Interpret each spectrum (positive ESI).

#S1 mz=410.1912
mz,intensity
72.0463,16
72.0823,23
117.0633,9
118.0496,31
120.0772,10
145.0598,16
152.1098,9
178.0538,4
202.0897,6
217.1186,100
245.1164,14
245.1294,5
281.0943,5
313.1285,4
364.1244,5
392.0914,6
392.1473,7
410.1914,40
C19H28N3O7+; most likely C19H27N3O7 as [M+H]+. No structure assigned. Retention time: 589 s.
Peak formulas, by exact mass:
m/z 410.1914 precursor
m/z 281.0943 C16H13N2O3+
m/z 245.1294 C14H17N2O2+
m/z 245.1164 C15H17O3+
m/z 217.1186 C9H17N2O4+
m/z 145.0598 C5H9N2O3+
m/z 120.0772 C3H10N3O2+
m/z 118.0496 C4H8NO3+

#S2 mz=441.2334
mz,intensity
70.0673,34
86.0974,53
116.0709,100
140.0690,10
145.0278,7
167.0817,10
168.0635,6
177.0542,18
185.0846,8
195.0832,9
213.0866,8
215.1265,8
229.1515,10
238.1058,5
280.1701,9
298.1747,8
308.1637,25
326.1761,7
C20H33N4O7+; most likely C20H32N4O7 as [M+H]+. No structure assigned. Retention time: 589 s.
Structure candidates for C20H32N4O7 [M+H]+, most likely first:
CCC(C)C(NC(=O)C(NC(=O)C1CCC(=O)N1)C(C)O)C(=O)N1CCCC1C(=O)O (in silico) (5%)
CC(C)CC(NC(=O)C(NC(=O)C1CCC(=O)N1)C(C)O)C(=O)N1CCCC1C(=O)O (in silico) (5%)
not listed (90%)
Peak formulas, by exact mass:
m/z 298.1747 C14H24N3O4+
m/z 280.1701 C19H22NO+
m/z 213.0866 C9H13N2O4+
m/z 177.0542 C10H9O3+
m/z 167.0817 C8H11N2O2+
m/z 145.0278 C9H5O2+
m/z 116.0709 C5H10NO2+
m/z 86.0974 C5H12N+

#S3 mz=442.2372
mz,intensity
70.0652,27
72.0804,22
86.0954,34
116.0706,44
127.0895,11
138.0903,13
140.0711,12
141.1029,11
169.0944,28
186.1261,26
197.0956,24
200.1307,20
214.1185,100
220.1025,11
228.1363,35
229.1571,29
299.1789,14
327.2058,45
C20H33N4O7+; most likely C20H32N4O7 as [M+H]+. No structure assigned. The selected precursor is its M+1 isotope peak. Retention time: 590 s.

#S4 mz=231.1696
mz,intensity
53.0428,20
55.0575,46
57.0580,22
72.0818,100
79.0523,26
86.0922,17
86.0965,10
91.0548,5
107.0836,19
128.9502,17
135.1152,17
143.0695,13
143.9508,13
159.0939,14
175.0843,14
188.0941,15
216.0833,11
C11H23N2O3+; most likely C11H22N2O3 as [M+H]+. No structure assigned. Retention time: 592 s.

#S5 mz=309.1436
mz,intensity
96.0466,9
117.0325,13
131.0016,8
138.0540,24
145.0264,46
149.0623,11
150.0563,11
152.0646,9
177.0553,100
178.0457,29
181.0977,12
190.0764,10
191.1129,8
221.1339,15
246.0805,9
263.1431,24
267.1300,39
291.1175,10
C15H21N2O5+; most likely C15H20N2O5 as [M+H]+. No structure assigned. Retention time: 592 s.

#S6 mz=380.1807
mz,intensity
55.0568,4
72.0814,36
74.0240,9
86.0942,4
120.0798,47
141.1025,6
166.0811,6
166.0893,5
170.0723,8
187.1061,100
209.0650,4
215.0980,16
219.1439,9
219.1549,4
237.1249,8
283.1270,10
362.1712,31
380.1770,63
Precursor loses H2O to 362.1712. Low-mass fragments fit 74.0240 C2H4NO2+, 72.0814 C4H10N+. No confident formula. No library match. Retention time: 592 s.

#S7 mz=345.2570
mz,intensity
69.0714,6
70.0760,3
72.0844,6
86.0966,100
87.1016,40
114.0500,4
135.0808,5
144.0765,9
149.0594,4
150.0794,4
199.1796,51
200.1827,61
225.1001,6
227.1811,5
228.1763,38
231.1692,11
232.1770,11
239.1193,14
[M+H]+ of C17H33N3O4; a weak lead is Leu-Ile-Val, CCC(C)C(NC(=O)C(N)CC(C)C)C(=O)NC(C(=O)O)C(C)C or something close to it. The selected precursor is its M+1 isotope peak. Retention time: 593 s.

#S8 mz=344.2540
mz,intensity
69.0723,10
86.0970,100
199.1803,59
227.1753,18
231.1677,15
[M+H]+ of C17H33N3O4; a weak lead is Leu-Ile-Val, CCC(C)C(NC(=O)C(N)CC(C)C)C(=O)NC(C(=O)O)C(C)C or something close to it. Retention time: 594 s.
Structure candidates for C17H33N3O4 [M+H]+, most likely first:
Ile-Ile-Val, CCC(C)C(N)C(=O)NC(C(=O)NC(C(=O)O)C(C)C)C(C)CC (18%)
Leu-Ile-Val, CCC(C)C(NC(=O)C(N)CC(C)C)C(=O)NC(C(=O)O)C(C)C (7%)
Ile-Leu-Val, CCC(C)C(N)C(=O)NC(CC(C)C)C(=O)NC(C(=O)O)C(C)C (7%)
Leu-Leu-Val, CC(C)CC(N)C(=O)NC(CC(C)C)C(=O)NC(C(=O)O)C(C)C (5%)
not listed (63%)
Peak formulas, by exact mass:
m/z 227.1753 C12H23N2O2+
m/z 199.1803 C11H23N2O+
m/z 86.0970 C5H12N+

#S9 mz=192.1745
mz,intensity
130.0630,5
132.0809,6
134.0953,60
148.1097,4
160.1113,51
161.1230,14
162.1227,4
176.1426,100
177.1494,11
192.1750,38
Ion formula probably C13H22N+. The call may need more than this one scan. Retention time: 595 s.
Peak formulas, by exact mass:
m/z 192.1750 precursor
m/z 176.1426 C12H18N+ (CH4 lost)
m/z 134.0953 C9H12N+ (C4H10 lost)

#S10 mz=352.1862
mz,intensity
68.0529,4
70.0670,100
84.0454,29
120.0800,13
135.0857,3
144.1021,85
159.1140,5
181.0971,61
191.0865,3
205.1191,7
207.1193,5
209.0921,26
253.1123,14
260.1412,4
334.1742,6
C17H26N3O5+; most likely C17H25N3O5 as [M+H]+. No structure assigned. Retention time: 595 s.
Structure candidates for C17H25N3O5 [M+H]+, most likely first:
CCOC(=O)C1CCCN1C(=O)C1CCCN1C(=O)C1CCC(=O)N1 (in silico) (19%)
not listed (81%)
Peak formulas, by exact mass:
m/z 334.1742 C17H24N3O4+ (H2O lost)
m/z 209.0921 C10H13N2O3+
m/z 205.1191 C8H17N2O4+
m/z 181.0971 C9H13N2O2+
m/z 159.1140 C7H15N2O2+
m/z 144.1021 C7H14NO2+
m/z 120.0800 C8H10N+
m/z 84.0454 C4H6NO+

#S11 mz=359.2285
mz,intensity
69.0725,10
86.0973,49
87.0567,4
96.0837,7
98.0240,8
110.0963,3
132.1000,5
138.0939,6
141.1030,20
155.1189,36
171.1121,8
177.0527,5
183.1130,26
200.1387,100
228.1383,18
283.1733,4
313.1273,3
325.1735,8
[M+H]+ of C16H30N4O5; a weak lead is Asn-Leu-Ile, CCC(C)C(NC(=O)C(CC(C)C)NC(=O)C(N)CC(N)=O)C(=O)O or something close to it. Retention time: 595 s.
Peak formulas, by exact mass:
m/z 228.1383 C15H18NO+
m/z 200.1387 C9H18N3O2+
m/z 183.1130 C9H15N2O2+
m/z 171.1121 C8H15N2O2+
m/z 155.1189 C8H15N2O+
m/z 141.1030 C7H13N2O+
m/z 98.0240 C4H4NO2+
m/z 86.0973 C5H12N+

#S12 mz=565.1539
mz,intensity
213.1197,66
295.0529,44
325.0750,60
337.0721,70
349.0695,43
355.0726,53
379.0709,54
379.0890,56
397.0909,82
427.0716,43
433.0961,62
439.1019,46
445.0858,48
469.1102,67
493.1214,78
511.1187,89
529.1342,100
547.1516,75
Composition C26H29O14+; not identified further. Retention time: 595 s.

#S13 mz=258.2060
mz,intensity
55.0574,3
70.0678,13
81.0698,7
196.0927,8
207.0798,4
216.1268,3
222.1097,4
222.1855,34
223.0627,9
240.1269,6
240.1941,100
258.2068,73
C14H28NO3+; most likely C14H27NO3 as [M+H]+. No structure assigned. A better scan would help confirm this. Retention time: 598 s.
Peak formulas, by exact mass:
m/z 258.2068 precursor
m/z 240.1941 C14H26NO2+ (H2O lost)
m/z 222.1855 C14H24NO+ (2 H2O lost)
m/z 81.0698 C6H9+

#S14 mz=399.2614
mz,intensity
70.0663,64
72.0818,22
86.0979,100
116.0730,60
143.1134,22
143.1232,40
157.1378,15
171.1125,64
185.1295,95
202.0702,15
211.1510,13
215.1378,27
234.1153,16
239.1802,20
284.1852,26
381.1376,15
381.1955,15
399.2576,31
Ion formula probably C19H35N4O5+. Retention time: 599 s.
Peak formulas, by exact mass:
m/z 399.2576 precursor
m/z 284.1852 C15H26NO4+
m/z 215.1378 C10H19N2O3+
m/z 202.0702 C8H12NO5+
m/z 185.1295 C9H17N2O2+
m/z 171.1125 C8H15N2O2+
m/z 72.0818 C4H10N+
m/z 70.0663 C4H8N+

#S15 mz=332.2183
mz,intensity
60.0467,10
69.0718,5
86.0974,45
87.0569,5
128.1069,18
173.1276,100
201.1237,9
[M+H]+ of C15H29N3O5; a weak lead is Ser-Ile-Leu, CCC(C)C(NC(=O)C(N)CO)C(=O)NC(CC(C)C)C(=O)O or something close to it. Retention time: 599 s.
Structure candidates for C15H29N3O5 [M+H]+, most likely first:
Ser-Ile-Ile, CCC(C)C(NC(=O)C(NC(=O)C(N)CO)C(C)CC)C(=O)O (16%)
Ser-Ile-Leu, CCC(C)C(NC(=O)C(N)CO)C(=O)NC(CC(C)C)C(=O)O (10%)
Ser-Leu-Leu, CC(C)CC(NC(=O)C(CC(C)C)NC(=O)C(N)CO)C(=O)O (4%)
Ser-Leu-Ile, CCC(C)C(NC(=O)C(CC(C)C)NC(=O)C(N)CO)C(=O)O (4%)
not listed (66%)
Peak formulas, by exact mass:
m/z 201.1237 C9H17N2O3+
m/z 173.1276 C8H17N2O2+
m/z 128.1069 C7H14NO+
m/z 86.0974 C5H12N+

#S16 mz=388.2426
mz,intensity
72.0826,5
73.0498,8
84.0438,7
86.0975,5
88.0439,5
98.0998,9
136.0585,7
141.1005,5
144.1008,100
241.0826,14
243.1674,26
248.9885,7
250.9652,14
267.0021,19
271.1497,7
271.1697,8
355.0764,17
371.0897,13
Composition C18H34N3O6+; not identified further. A better scan would help confirm this. Retention time: 601 s.

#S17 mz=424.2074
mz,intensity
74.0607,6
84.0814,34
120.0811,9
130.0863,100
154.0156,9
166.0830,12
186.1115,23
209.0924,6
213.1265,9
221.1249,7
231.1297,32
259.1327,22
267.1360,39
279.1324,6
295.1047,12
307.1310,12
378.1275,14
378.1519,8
Low-mass fragments fit 120.0811 C8H10N+, 84.0814 C5H10N+, 74.0607 C3H8NO+. Often a marker: 84.0814 (lysine or pipecolate immonium); isomers are possible. Candidate ion formulas, none certain: C20H30N3O7+ (score 0.12, explains 85%). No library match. Retention time: 602 s.

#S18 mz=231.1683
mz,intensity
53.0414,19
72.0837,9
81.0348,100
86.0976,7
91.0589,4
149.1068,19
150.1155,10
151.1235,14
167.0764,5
Ion formula probably C11H23N2O3+. A better scan would help confirm this. Retention time: 603 s.
Peak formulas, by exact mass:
m/z 151.1235 C9H15N2+ (C2H8O3 lost)
m/z 149.1068 C9H13N2+ (C2H10O3 lost)
m/z 86.0976 C5H12N+
m/z 81.0348 C5H5O+

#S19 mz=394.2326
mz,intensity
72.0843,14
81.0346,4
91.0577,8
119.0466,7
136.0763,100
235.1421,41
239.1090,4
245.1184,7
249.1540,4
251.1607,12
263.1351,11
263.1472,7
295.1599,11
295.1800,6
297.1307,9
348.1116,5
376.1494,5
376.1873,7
[M+H]+ of C20H31N3O5; a weak lead is Val-Tyr-Leu, CC(C)CC(NC(=O)C(Cc1ccc(O)cc1)NC(=O)C(N)C(C)C)C(=O)O or something close to it. Retention time: 603 s.
Structure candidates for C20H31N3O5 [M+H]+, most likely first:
Val-Tyr-Leu, CC(C)CC(NC(=O)C(Cc1ccc(O)cc1)NC(=O)C(N)C(C)C)C(=O)O (6%)
Val-Tyr-Ile, CCC(C)C(NC(=O)C(Cc1ccc(O)cc1)NC(=O)C(N)C(C)C)C(=O)O (6%)
not listed (88%)
Peak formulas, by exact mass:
m/z 295.1800 C19H23N2O+ (CH9NO4 lost)
m/z 251.1607 C10H23N2O5+
m/z 245.1184 C15H17O3+
m/z 136.0763 C8H10NO+

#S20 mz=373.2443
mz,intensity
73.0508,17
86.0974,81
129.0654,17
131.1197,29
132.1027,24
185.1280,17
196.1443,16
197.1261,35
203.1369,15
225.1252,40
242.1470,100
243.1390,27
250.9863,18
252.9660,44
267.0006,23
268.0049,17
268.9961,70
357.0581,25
Ion formula probably C17H33N4O5+. Some main peaks are unassigned, so the spectrum may be mixed. Retention time: 604 s.

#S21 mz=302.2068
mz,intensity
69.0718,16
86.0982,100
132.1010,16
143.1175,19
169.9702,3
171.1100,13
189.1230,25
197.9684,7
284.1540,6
Composition C14H28N3O4+; not identified further. A better scan would help confirm this. Some main peaks are unassigned, so the spectrum may be mixed. Retention time: 605 s.

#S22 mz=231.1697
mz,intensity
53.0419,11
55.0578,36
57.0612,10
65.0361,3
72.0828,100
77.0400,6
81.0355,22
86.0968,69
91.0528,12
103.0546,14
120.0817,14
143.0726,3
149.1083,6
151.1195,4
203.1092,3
Composition C11H23N2O3+; not identified further. A better scan would help confirm this. Some main peaks are unassigned, so the spectrum may be mixed. Retention time: 608 s.

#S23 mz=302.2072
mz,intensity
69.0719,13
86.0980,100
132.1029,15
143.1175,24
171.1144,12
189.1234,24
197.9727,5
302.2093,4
Composition C14H28N3O4+; not identified further. A better scan would help confirm this. Some main peaks are unassigned, so the spectrum may be mixed. Retention time: 608 s.

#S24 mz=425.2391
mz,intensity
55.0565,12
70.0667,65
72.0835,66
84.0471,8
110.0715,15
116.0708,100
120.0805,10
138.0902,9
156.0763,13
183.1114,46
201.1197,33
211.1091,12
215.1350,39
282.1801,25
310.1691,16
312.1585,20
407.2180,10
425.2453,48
Composition C20H33N4O6+; not identified further. Another ion of the same compound would help confirm this. Retention time: 610 s.

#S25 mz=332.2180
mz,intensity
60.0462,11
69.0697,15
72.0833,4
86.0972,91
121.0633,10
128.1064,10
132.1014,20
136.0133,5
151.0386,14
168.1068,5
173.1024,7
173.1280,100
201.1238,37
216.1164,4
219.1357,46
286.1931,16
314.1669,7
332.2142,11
[M+H]+ of C15H29N3O5; a weak lead is Leu-Ser-Ile, CCC(C)C(NC(=O)C(CO)NC(=O)C(N)CC(C)C)C(=O)O or something close to it. Retention time: 611 s.
Structure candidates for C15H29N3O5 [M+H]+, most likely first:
Ile-Ser-Ile, CCC(C)C(N)C(=O)NC(CO)C(=O)NC(C(=O)O)C(C)CC (11%)
Leu-Ser-Leu, CC(C)CC(N)C(=O)NC(CO)C(=O)NC(CC(C)C)C(=O)O (6%)
Ile-Ser-Leu, CCC(C)C(N)C(=O)NC(CO)C(=O)NC(CC(C)C)C(=O)O (4%)
Leu-Ser-Ile, CCC(C)C(NC(=O)C(CO)NC(=O)C(N)CC(C)C)C(=O)O (4%)
not listed (75%)
Peak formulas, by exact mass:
m/z 219.1357 C9H19N2O4+
m/z 201.1238 C9H17N2O3+
m/z 173.1280 C8H17N2O2+
m/z 151.0386 C8H7O3+
m/z 132.1014 C6H14NO2+
m/z 128.1064 C7H14NO+
m/z 86.0972 C5H12N+
m/z 69.0697 C5H9+

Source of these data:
Source given for the study: vinegar
MS platform: Agilent 5977B,  TripleTOF5600
Sample: material: commercial vinegar
Title: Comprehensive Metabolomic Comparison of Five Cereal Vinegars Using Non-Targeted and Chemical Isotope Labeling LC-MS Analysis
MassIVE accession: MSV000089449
